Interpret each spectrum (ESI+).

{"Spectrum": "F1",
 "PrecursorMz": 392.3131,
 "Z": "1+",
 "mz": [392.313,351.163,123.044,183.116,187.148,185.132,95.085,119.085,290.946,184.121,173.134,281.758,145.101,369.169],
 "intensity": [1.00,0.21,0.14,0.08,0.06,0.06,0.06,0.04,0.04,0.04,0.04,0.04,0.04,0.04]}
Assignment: Ion formula probably C22H43NNaO3+. A better scan would help confirm this. RT 6.8 min.

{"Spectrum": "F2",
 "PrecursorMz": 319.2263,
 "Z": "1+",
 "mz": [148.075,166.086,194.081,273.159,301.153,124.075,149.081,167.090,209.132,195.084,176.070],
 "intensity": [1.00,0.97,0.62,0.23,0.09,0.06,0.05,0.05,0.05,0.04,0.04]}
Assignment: Composition C20H31O3+; not identified further. A better scan would help confirm this. Some main peaks are unassigned, so the spectrum may be mixed. RT 3.6 min.

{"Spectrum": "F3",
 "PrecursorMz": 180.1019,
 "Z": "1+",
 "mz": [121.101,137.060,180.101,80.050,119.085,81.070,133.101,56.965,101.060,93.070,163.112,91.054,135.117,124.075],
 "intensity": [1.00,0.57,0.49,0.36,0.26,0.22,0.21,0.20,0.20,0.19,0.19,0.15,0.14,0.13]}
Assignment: Likely formula C10H13NO2 ([M+H]+, ion C10H14NO2+). Confidence 0.85. RT 2.7 min.
Chance of each structure for C10H13NO2 [M+H]+: 18% N-Methylnorsalsolinol, CN1CCc2cc(O)c(O)cc2C1; 82% something else
Fragment ions: 180.101: C10H14NO2+ (precursor); 137.060: C8H9O2+ (C2H5N lost); 124.075: C7H10NO+ (C3H4O lost); 121.101: C9H13+ (CHNO2 lost); 119.085: C9H11+ (CH3NO2 lost); 101.060: C5H9O2+ (C5H5N lost); 93.070: C7H9+ (C3H5NO2 lost); 91.054: C7H7+ (C3H7NO2 lost); 81.070: C6H9+ (C4H5NO2 lost); 80.050: C5H6N+ (C5H8O2 lost)

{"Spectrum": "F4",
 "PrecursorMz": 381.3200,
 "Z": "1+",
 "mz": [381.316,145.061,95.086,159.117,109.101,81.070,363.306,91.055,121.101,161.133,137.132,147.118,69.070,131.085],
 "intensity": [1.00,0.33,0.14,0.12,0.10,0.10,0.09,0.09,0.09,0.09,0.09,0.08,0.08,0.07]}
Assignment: Low-mass fragments fit 161.133 C12H17+, 159.117 C12H15+, 145.061 C5H9N2O3+, 137.132 C10H17+, 131.085 C10H11+, 121.101 C9H13+, 109.101 C8H13+, 95.086 C7H11+, 91.055 C7H7+, 81.070 C6H9+, 69.070 C5H9+. No formula scored well. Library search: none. RT 6.1 min.

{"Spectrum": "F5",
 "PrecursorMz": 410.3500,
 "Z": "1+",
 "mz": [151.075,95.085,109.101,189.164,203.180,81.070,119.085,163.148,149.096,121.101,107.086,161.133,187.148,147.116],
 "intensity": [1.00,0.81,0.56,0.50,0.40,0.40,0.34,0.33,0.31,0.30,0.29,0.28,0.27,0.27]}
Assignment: Low-mass fragments fit 163.148 C12H19+, 161.133 C12H17+, 149.096 C10H13O+, 147.116 C11H15+, 121.101 C9H13+, 119.085 C9H11+, 109.101 C8H13+, 107.086 C8H11+, 95.085 C7H11+, 81.070 C6H9+. No formula scored well. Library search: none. RT 6.9 min.

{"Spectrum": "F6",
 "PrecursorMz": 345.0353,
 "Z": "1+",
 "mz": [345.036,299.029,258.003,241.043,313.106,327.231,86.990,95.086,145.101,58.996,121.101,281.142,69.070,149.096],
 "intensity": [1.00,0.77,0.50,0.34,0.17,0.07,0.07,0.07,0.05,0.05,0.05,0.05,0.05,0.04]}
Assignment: Likely formula C16H12N2O3S2 ([M+H]+, ion C16H13N2O3S2+). Confidence 0.89. RT 5.0 min.
Chance of each structure for C16H12N2O3S2 [M+H]+: 8% O=C(O)C1CSC(C2=NC3=CC(C=c4cc(O)ccc4=C3)S2)=N1; 5% COc1ccc2c(ccc3nc(C4=NC(C(=O)O)CS4)sc32)c1 (in silico); 87% something else
Fragment ions: 345.036: C16H13N2O3S2+ (precursor); 299.029: C15H11N2OS2+ (CH2O2 lost); 258.003: C13H8NOS2+ (C3H5NO2 lost); 241.043: C13H9N2OS+ (C3H4O2S lost); 86.990: C3H3OS+; 58.996: C2H3S+

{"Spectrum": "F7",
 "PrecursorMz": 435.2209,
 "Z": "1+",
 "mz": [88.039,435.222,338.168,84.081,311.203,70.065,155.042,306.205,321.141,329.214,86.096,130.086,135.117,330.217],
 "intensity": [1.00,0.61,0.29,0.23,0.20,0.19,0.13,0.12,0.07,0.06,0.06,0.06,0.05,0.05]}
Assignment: Low-mass fragments fit 135.117 C10H15+, 130.086 C6H12NO2+, 88.039 C3H6NO2+, 86.096 C5H12N+, 84.081 C5H10N+, 70.065 C4H8N+. No formula scored well. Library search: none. RT 3.1 min.

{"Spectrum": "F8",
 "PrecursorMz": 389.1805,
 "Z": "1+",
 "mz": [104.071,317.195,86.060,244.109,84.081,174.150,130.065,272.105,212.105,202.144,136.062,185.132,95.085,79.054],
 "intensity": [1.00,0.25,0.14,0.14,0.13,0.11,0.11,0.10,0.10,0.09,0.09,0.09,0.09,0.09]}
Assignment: Low-mass fragments fit 130.065 C9H8N+, 104.071 C4H10NO2+, 95.085 C7H11+, 86.060 C4H8NO+, 84.081 C5H10N+, 79.054 C6H7+. No formula scored well. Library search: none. RT 3.6 min.

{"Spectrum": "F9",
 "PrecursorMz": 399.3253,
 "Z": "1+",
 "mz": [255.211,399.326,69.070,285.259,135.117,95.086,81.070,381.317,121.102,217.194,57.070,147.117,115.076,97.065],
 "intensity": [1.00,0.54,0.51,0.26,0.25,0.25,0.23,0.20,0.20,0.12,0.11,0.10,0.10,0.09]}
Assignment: Likely formula C27H42O2 ([M+H]+, ion C27H43O2+). Class: Prenol lipids. Confidence 0.81. RT 8.4 min.
Chance of each structure: 30% CC1CCC2(OC1)OC1C=C3C4CCC5CCCCC5(C)C4CCC3(C)C1C2C as [M+H]+; 20% Tigogenin, CC1CCC2(OC1)OC1CC3C4CCC5CC(O)CCC5(C)C4CCC3(C)C1C2C as [M+H-H2O]+; 3% CC1C2C(CC3C4CC=C5CCCCC5(C)C4CCC32C)OC12CCC(C)(C)O2 as [M+H]+; 47% something else
Fragment ions: 399.326: C27H43O2+ (precursor); 255.211: C19H27+ (C8H16O2 lost); 217.194: C16H25+ (C11H18O2 lost); 147.117: C11H15+; 135.117: C10H15+; 121.102: C9H13+; 115.076: C6H11O2+; 97.065: C6H9O+; 95.086: C7H11+; 81.070: C6H9+; 69.070: C5H9+; 57.070: C4H9+

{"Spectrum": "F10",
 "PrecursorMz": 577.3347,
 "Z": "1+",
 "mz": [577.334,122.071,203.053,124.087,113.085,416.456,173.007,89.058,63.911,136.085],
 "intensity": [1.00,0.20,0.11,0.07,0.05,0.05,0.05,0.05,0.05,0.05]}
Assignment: Low-mass fragments fit 124.087 C6H10N3+, 122.071 C6H8N3+. No formula scored well. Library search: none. RT 4.9 min.

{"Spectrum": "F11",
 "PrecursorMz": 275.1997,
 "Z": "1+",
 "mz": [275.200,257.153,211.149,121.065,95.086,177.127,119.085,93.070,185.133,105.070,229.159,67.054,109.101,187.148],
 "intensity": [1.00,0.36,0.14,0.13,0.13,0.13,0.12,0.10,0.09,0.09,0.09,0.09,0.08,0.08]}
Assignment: Composition C18H27O2+; not identified further. Confidence 0.96. RT 7.0 min.
Fragment ions: 275.200: C18H27O2+ (precursor); 229.159: C16H21O+ (C2H6O lost); 211.149: C16H19+ (C2H8O2 lost); 187.148: C14H19+ (C4H8O2 lost); 185.133: C14H17+ (C4H10O2 lost); 177.127: C12H17O+ (C6H10O lost); 121.065: C8H9O+ (C10H18O lost); 119.085: C9H11+ (C9H16O2 lost); 109.101: C8H13+ (C10H14O2 lost); 105.070: C8H9+ (C10H18O2 lost); 95.086: C7H11+ (C11H16O2 lost); 93.070: C7H9+ (C11H18O2 lost); 67.054: C5H7+

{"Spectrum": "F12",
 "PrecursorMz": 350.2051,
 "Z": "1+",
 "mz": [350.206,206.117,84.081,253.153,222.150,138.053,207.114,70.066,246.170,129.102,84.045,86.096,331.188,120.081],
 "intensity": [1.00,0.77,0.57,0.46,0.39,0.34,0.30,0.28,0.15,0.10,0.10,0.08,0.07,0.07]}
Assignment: Likely formula C16H29N3O4 ([M+Na]+, ion C16H29N3NaO4+). A better scan would help confirm this. Confidence 0.89. RT 2.1 min.
Fragment ions: 350.206: C16H29N3NaO4+ (precursor); 246.170: C12H24NO4+ (C4H5N2Na lost); 222.150: C13H20NO2+ (C3H9N2NaO2 lost); 206.117: C12H16NO2+ (C4H13N2NaO2 lost); 138.053: C5H9NNaO2+; 129.102: C6H13N2O+; 120.081: C8H10N+; 86.096: C5H12N+; 84.081: C5H10N+; 84.045: C4H6NO+; 70.066: C4H8N+

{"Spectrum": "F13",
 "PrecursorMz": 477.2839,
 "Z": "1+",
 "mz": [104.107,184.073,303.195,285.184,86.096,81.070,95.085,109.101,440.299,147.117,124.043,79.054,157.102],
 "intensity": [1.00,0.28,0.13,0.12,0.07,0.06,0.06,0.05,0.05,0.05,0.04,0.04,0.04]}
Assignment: Ion formula probably C27H41O7+. Another ion of the same compound would help confirm this. Some main peaks are unassigned, so the spectrum may be mixed. RT 4.2 min.

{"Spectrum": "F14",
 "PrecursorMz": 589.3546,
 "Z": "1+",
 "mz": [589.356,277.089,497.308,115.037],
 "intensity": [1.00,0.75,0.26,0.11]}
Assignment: Formula candidates: C28H54NaO11+ (71% of fragment height). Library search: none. RT 5.8 min.

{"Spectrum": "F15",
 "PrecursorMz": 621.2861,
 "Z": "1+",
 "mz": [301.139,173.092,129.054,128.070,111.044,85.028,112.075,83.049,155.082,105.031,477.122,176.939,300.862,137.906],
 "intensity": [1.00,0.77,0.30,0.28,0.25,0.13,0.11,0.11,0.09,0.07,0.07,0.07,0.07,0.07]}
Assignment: Formula candidates: C27H45N2O14+ (83% of fragment height). Under C27H45N2O14+: peaks explained: 477.122 C19H25O14+, 301.139 C13H21N2O6+, 173.092 C7H13N2O3+, 155.082 C7H11N2O2+, 129.054 C6H9O3+, 128.070 C6H10NO2+, 112.075 C6H10NO+, 111.044 C6H7O2+, 85.028 C4H5O2+, 83.049 C5H7O+. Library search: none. RT 2.1 min.

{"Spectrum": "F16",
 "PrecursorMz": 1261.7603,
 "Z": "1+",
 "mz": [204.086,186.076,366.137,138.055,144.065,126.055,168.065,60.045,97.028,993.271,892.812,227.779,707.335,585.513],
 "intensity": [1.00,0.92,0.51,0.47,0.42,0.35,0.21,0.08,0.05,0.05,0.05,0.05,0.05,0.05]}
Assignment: Low-mass fragments fit 168.065 C8H10NO3+, 144.065 C6H10NO3+, 138.055 C7H8NO2+, 126.055 C6H8NO2+, 97.028 C5H5O2+, 60.045 C2H6NO+. No formula scored well. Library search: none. RT 8.4 min.

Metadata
Organism or sample type: Mus musculus
Instrument: Q Exactive
Extract: methanol-water (1:1)
Time: pre sleep deprivation
Method: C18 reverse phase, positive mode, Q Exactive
Treatment: BBS (control)
Latitude and longitude as deposited: 42.06 N, 87.67 W
Sleep: sleep deprivation
Strain: C57BL/6N
Material: stool
Dataset: ONR Primary - Stool
Tags: sleep, GNPS, ONR, Stool, Metabolomics
